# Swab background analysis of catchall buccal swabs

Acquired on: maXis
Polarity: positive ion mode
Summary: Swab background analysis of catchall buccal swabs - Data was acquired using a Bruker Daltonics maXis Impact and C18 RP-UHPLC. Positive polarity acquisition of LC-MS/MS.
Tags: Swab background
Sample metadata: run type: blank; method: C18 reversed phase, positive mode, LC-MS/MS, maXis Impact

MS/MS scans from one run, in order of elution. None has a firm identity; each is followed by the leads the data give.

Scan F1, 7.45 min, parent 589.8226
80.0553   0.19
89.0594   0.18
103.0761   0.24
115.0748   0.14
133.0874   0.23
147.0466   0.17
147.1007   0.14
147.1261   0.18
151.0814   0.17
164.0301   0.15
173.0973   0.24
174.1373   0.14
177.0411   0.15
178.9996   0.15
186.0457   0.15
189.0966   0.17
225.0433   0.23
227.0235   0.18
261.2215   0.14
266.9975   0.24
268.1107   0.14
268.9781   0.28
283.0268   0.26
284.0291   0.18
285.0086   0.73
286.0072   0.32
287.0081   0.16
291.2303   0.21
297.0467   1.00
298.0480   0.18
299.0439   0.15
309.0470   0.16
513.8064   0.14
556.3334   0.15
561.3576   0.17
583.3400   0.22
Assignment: By mass alone: 147.1261 C5H15N4O+, 89.0594 C4H9O2+.

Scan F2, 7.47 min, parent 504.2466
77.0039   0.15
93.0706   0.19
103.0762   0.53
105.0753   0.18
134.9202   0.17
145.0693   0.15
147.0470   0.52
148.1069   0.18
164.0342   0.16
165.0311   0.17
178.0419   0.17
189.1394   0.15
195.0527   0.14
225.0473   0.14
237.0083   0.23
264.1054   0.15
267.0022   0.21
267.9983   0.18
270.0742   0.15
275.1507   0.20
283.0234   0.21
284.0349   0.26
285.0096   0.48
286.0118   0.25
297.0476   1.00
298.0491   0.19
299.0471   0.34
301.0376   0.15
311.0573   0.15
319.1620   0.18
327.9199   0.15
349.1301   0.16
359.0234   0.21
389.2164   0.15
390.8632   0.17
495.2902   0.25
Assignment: By mass alone: 148.1069 C5H14N3O2+, 93.0706 C7H9+.

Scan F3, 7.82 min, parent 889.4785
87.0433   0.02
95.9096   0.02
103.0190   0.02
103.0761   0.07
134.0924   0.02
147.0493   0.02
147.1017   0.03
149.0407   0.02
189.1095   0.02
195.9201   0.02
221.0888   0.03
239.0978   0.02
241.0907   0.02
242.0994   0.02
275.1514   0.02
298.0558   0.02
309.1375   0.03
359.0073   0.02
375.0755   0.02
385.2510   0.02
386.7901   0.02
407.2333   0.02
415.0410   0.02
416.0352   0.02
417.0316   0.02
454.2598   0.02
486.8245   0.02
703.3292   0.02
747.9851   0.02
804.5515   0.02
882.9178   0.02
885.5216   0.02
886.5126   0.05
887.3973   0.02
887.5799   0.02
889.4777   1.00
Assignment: By mass alone: 87.0433 C4H7O2+.

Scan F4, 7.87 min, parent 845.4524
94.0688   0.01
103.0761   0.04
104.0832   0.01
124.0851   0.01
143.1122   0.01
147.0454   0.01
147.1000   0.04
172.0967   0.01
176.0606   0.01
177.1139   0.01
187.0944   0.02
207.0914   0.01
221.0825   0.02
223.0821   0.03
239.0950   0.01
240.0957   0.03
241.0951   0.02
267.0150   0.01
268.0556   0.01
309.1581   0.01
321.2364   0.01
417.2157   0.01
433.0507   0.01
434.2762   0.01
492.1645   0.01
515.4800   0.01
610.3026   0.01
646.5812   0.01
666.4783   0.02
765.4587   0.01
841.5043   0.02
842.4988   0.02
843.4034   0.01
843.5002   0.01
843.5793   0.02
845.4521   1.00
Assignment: By mass alone: 104.0832 C3H10N3O+.

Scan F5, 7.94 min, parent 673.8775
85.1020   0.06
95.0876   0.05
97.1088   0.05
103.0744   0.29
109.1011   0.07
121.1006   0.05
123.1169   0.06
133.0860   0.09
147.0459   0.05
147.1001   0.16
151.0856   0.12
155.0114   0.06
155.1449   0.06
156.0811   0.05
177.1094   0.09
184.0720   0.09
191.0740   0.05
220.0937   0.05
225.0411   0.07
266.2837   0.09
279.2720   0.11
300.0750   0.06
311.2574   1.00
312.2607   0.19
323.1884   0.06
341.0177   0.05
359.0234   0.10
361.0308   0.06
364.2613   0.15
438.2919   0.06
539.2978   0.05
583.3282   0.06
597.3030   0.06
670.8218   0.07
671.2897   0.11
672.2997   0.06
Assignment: By mass alone: 155.1449 C10H19O+, 85.1020 C6H13+.

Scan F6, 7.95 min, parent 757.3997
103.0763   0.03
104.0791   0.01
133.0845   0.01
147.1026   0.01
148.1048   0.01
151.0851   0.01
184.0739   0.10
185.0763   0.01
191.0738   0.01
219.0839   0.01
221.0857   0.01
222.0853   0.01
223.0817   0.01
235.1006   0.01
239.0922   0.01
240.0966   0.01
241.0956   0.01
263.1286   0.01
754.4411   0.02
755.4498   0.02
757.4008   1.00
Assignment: No annotation.

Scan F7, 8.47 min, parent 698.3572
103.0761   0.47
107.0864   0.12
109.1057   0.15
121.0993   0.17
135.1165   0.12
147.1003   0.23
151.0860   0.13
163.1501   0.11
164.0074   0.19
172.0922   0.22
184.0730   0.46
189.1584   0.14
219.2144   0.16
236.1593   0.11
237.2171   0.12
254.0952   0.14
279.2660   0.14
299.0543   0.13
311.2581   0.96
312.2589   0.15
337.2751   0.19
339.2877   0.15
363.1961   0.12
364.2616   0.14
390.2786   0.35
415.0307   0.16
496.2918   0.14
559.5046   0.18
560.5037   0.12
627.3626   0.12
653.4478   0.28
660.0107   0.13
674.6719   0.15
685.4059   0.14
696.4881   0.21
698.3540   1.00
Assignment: By mass alone: 163.1501 C12H19+, 107.0864 C8H11+.

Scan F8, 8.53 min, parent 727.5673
93.0723   0.09
125.0004   0.10
129.0659   0.10
137.0959   0.13 C9H13O+
143.0818   0.11
146.9835   0.22
147.0471   0.15
147.1018   0.20
184.0727   0.53
194.0734   0.11
203.1270   0.10
220.7898   0.09
271.1117   0.15
279.2688   0.12
361.2727   0.54
362.2757   0.26
363.1943   0.14
363.2814   0.10
364.2619   0.13
451.2466   0.11
458.3017   0.09 C22H46NNaO5P+
522.5220   0.10
542.4877   0.16
544.5026   0.76
545.5057   0.49
584.5049   0.09
585.5230   0.10
586.5186   0.10
666.4789   0.18
667.4803   0.11
668.4943   1.00 C36H72NNaO6P+
669.4954   0.70 C35H71N2NaO6P+
670.4927   0.11
684.4011   0.09
725.5352   0.20
727.5659   0.61 C39H81N2NaO6P+ precursor
Assignment: Likely formula C39H81N2O6P ([M+Na]+, ion C39H81N2NaO6P+). A better scan would help confirm this.
